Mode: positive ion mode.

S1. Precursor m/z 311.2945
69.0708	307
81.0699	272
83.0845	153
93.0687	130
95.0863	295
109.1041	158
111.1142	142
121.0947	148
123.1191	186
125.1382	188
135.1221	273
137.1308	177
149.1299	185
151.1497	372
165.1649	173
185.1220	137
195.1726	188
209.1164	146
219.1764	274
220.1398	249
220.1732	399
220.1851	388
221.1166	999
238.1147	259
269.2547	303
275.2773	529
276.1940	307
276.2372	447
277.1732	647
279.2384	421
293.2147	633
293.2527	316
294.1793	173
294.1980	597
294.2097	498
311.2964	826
Tentative composition C20H39O2+. RT = 1.8 min

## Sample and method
Organism: Homo sapiens
Method: reversed-phase LC-MS QTOF positive mode
Neuropathy: Neuropathy
Clinical group: Diabetic
Material: plasma
Dataset: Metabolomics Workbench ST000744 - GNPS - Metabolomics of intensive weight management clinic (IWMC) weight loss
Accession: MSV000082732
